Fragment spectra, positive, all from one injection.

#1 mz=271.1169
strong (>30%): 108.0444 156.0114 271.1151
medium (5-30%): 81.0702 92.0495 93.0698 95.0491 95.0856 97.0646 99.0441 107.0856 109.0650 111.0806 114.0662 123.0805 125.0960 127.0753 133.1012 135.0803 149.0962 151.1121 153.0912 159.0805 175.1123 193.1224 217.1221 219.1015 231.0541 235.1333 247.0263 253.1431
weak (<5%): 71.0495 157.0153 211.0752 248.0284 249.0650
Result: Small ions: 151.1121 C10H15O+, 109.0650 C7H9O+, 107.0856 C8H11+, 95.0856 C7H11+, 93.0698 C7H9+, 92.0495 C6H6N+, 81.0702 C6H9+. RT = 136 s

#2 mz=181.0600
strong (>30%): 138.0313 [C7H6O3+•] 141.0547 [C7H9O3+ (CN2 lost)]
medium (5-30%): 65.0391 [C5H5+] 67.0547 [C5H7+] 68.9975 [C3HO2+] 95.0493 [C6H7O+ (C2H2N2O2 lost)] 97.0649 [C6H9O+ (C2N2O2 lost)] 108.0207 [C6H4O2+•] 110.0364 111.0442 [C6H7O2+ (C2H2N2O lost)] 121.0285 [C7H5O2+ (CH4N2O lost)] 123.0078 125.0599 [C7H9O2+ (CN2O lost)] 141.0184
weak (<5%): 55.0184 56.9654 79.0546 82.0415 83.0494 85.0286 93.0336 [C6H5O+ (C2H4N2O2 lost)] 93.0699 95.0128 111.9686 121.0397 121.0649 121.1012 123.0440 [C7H7O2+ (CH2N2O lost)] 123.0807 135.0806 142.0577 153.0552 163.0757 163.1119 171.0654 181.0618 [C8H9N2O3+ precursor]
Result: Best ion formula, uncertain: C8H9N2O3+. (p = 0.81). RT = 102 s

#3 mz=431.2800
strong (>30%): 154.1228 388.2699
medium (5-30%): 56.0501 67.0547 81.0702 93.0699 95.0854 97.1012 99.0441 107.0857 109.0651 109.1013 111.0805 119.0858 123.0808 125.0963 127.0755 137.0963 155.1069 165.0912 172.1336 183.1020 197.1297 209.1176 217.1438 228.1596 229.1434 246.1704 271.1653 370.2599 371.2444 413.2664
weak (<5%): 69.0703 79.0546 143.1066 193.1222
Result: Small ions: 172.1336 C9H18NO2+, 155.1069 C9H15O2+, 137.0963 C9H13O+, 127.0755 C7H11O2+, 123.0808 C8H11O+, 119.0858 C9H11+, 109.1013 C8H13+, 109.0651 C7H9O+, 107.0857 C8H11+, 97.1012 C7H13+, 95.0854 C7H11+, 93.0699 C7H9+, 81.0702 C6H9+, 67.0547 C5H7+, 56.0501 C3H6N+. RT = 198 s

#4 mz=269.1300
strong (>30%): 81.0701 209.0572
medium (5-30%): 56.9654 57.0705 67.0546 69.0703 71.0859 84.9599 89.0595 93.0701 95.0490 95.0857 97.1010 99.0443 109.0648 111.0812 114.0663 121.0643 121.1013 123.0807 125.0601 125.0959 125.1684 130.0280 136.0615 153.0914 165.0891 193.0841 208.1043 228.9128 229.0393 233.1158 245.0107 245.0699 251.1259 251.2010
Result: Small ions: 125.0601 C7H9O2+, 123.0807 C8H11O+, 111.0812 C7H11O+, 99.0443 C5H7O2+, 97.1010 C7H13+, 95.0857 C7H11+, 93.0701 C7H9+, 89.0595 C4H9O2+, 81.0701 C6H9+, 71.0859 C5H11+, 69.0703 C5H9+, 67.0546 C5H7+, 57.0705 C4H9+. RT = 81 s

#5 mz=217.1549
strong (>30%): 61.0401 93.0699 [C7H9+] 95.0856 [C7H11+] 113.0961 [C7H13O+] 121.1012 139.1118 [C9H15O+ (CH6N2O2 lost)] 157.1224 [C9H17O2+ (CH4N2O lost)]
medium (5-30%): 55.0548 [C4H7+] 67.0546 [C5H7+] 69.0702 [C5H9+] 71.0495 [C4H7O+] 79.0545 [C6H7+] 81.0701 [C6H9+] 83.0493 [C5H7O+] 85.1013 [C6H13+] 87.0554 [C3H7N2O+] 97.0649 [C6H9O+] 111.0442 [C6H7O2+] 155.0703 156.1384 [C9H18NO+ (CH3NO2 lost)] 173.0809
weak (<5%): 57.0339 [C3H5O+] 57.0704 69.0339 83.0856 96.0889 97.1011 101.0600 111.1168 122.1046 129.0546 140.1152 151.0394 183.1015 199.0961 217.1545 [C10H21N2O3+ precursor]
Result: Likely formula C10H20N2O3 ([M+H]+, ion C10H21N2O3+). (p = 0.78). RT = 146 s

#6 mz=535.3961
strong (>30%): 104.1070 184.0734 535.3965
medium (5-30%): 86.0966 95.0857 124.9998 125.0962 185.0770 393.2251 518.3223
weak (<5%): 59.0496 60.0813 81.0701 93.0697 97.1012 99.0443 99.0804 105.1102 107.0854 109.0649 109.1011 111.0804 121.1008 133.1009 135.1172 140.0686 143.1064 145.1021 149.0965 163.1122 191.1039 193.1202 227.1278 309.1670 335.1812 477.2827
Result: Small ions: 107.0854 C8H11+, 104.1070 C5H14NO+, 95.0857 C7H11+, 86.0966 C5H12N+. RT = 262 s

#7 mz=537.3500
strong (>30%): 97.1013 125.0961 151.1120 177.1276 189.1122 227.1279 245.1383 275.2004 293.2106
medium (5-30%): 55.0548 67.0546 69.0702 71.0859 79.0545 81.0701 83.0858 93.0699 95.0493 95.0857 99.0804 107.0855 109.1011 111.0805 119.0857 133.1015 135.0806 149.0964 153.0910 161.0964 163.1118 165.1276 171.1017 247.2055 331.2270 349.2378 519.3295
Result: Small ions: 151.1120 C10H15O+, 149.0964 C10H13O+, 135.0806 C9H11O+, 119.0857 C9H11+, 109.1011 C8H13+, 107.0855 C8H11+, 97.1013 C7H13+, 95.0857 C7H11+, 95.0493 C6H7O+, 93.0699 C7H9+, 83.0858 C6H11+, 81.0701 C6H9+, 79.0545 C6H7+, 71.0859 C5H11+, 69.0702 C5H9+, 67.0546 C5H7+, 55.0548 C4H7+. RT = 314 s

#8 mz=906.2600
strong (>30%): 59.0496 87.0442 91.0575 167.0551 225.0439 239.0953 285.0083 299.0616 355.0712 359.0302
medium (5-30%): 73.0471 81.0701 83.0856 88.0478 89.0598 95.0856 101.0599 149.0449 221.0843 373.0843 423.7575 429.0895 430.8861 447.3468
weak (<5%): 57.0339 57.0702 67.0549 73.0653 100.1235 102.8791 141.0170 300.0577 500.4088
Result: Likely siloxane background ion. (p = 0.95). RT = 450 s

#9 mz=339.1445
strong (>30%): 169.0497 [C8H9O4+] 170.0575 [C8H10O4+•]
medium (5-30%): 109.0285 [C6H5O2+] 127.1119 [C8H15O+] 141.0546 [C7H9O3+] 153.0548 [C8H9O3+] 167.0704 [C9H11O3+] 275.0571
weak (<5%): 71.0495 81.0701 93.0701 95.0491 95.0855 97.0649 99.0078 99.0440 107.0490 107.0854 109.0649 123.0426 123.0804 125.0961 133.1009 135.0803 137.0963 139.0390 153.0912 155.0341 [C7H7O4+] 163.1119 171.0638 175.1121 177.0910 [C11H13O2+] 208.1102 221.1535 257.0471 297.0415
Result: Likely formula C17H22O7 ([M+H]+, ion C17H23O7+). (p = 0.79). RT = 191 s

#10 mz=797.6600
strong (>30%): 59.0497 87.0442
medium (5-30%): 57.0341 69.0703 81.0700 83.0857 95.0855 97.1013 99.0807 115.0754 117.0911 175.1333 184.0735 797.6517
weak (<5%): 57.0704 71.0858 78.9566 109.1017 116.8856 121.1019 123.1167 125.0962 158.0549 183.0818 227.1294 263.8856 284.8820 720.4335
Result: Small ions: 99.0807 C6H11O+, 97.1013 C7H13+, 95.0855 C7H11+, 87.0442 C4H7O2+, 83.0857 C6H11+, 81.0700 C6H9+, 69.0703 C5H9+, 59.0497 C3H7O+, 57.0341 C3H5O+. RT = 449 s

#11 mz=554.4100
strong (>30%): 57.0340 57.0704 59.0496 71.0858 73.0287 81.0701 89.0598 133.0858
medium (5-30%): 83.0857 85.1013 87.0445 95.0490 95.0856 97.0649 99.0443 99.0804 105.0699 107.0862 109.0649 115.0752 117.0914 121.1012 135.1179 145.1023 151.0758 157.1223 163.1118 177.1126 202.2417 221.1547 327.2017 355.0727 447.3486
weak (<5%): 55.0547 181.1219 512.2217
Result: Small ions: 117.0914 C6H13O2+, 107.0862 C8H11+, 105.0699 C8H9+, 99.0443 C5H7O2+, 95.0856 C7H11+, 89.0598 C4H9O2+, 87.0445 C4H7O2+, 85.1013 C6H13+, 83.0857 C6H11+, 81.0701 C6H9+, 73.0287 C3H5O2+, 71.0858 C5H11+, 59.0496 C3H7O+, 57.0704 C4H9+, 57.0340 C3H5O+. RT = 389 s

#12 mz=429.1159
strong (>30%): 204.0394 [C9H9NaO4+•] 429.1154 [C20H22NaO9+ precursor]
medium (5-30%): 69.0705 [C5H9+] 81.0700 [C6H9+] 95.0855 [C7H11+] 99.0440 [C5H7O2+] 107.0856 [C8H11+] 123.1170 [C9H15+] 125.0961 143.0939 143.1053 165.0907 [C10H13O2+] 176.0443 [C8H9NaO3+•] 202.1079 217.0476 [C10H10NaO4+] 223.1330 [C13H19O3+] 231.0630 [C11H12NaO4+] 243.1466 248.0662 [C11H13NaO5+•] 401.1209 [C19H22NaO8+ (CO lost)]
weak (<5%): 85.0649 [C5H9O+] 89.0596 [C4H9O2+] 93.0700 [C7H9+] 95.0492 [C6H7O+] 109.0651 [C7H9O+] 109.1013 [C8H13+] 121.0648 [C8H9O+] 123.0803 [C8H11O+] 127.0754 [C7H11O2+] 127.1118 [C8H15O+] 141.0908 [C8H13O2+] 149.0961 [C10H13O+] 163.1123 [C11H15O+] 172.1336 219.0635 [C10H12NaO4+] 383.1743
Result: Best ion formula, uncertain: C20H22NaO9+. (p = 0.88). RT = 188 s

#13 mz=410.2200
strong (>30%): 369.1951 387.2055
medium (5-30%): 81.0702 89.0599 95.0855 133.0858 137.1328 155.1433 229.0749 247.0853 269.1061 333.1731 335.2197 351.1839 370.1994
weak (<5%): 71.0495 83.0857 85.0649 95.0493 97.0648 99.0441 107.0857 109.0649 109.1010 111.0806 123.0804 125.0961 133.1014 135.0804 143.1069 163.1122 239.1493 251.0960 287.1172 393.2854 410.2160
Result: Small ions: 155.1433 C10H19O+, 137.1328 C10H17+, 95.0855 C7H11+, 89.0599 C4H9O2+, 81.0702 C6H9+. RT = 228 s

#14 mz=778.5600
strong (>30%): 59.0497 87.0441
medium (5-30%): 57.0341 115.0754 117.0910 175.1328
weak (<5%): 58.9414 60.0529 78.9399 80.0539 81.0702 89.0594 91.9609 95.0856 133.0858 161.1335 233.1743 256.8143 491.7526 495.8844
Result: Small ions: 87.0441 C4H7O2+, 59.0497 C3H7O+, 57.0341 C3H5O+. RT = 450 s

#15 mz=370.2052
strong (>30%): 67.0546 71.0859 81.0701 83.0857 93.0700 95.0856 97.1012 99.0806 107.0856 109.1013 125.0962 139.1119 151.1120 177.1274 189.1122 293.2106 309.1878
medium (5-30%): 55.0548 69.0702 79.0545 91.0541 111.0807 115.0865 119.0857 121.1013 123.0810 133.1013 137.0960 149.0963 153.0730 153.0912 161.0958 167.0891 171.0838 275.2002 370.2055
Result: Candidate ion formulas, none certain: C19H32NO4S+ (score 0.78, explains 100%). Top candidate: [M+H]+ of C19H31NO4S. Under C19H32NO4S+: fragments: 309.1878 C18H29O2S+, 293.2106 C18H29O3+, 275.2002 C18H27O2+, 189.1122 C9H17O4+, 177.1274 C12H17O+, 171.0838 C9H15OS+, 167.0891 C10H15S+, 161.0958 C11H13O+, 153.0912 C9H13O2+, 153.0730 C9H13S+, 151.1120 C10H15O+, 149.0963 C10H13O+, 139.1119 C9H15O+, 137.0960 C9H13O+, 123.0810 C8H11O+, 119.0857 C9H11+, 111.0807 C7H11O+, 109.1013 C8H13+, 107.0856 C8H11+, 99.0806 C6H11O+, 97.1012 C7H13+, 95.0856 C7H11+, 93.0700 C7H9+, 91.0541 C7H7+, 83.0857 C6H11+, 81.0701 C6H9+, 79.0545 C6H7+, 71.0859 C5H11+, 69.0702 C5H9+, 67.0546 C5H7+, 55.0548 C4H7+. RT = 293 s

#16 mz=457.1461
strong (>30%): 232.0709 [C11H13NaO4+•] 457.1467 [C22H26NaO9+ precursor]
medium (5-30%): 230.0559 [C11H11NaO4+•] 233.0766 397.2208
weak (<5%): 81.0700 [C6H9+] 83.0493 93.0701 [C7H9+] 95.0487 95.0854 99.0443 99.0812 107.0856 109.0646 125.0960 137.0591 [C8H9O2+] 151.0745 163.1109 183.1022 203.0683 217.0476 [C10H10NaO4+] 219.0630 221.1167 231.0608 277.8342 301.0947
Result: Likely formula C22H26O9 ([M+Na]+, ion C22H26NaO9+). (p = 0.87). RT = 180 s.
Ranked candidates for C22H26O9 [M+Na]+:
- COc1cc(C(=O)C(CO)Oc2c(OC)cc(C=CCO)cc2OC)cc(OC)c1O (in silico) 12%
- COc1cc(C(O)C(CO)Oc2c(OC)cc(C=CCO)cc2OC)cc2c1OCO2 (in silico) 5%
- none of these 83%

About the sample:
Organism or sample type: Homo sapiens
Acquired on: Q Exactive
Preparation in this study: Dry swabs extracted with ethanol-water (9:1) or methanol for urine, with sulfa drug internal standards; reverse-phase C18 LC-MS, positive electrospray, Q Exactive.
Sample: clinical group: healthy; extract: ethanol-water (9:1); material: nasal cavity; method: C18 positive ESI, Q Exactive
Dataset: Amerindians UrbanizationGradient
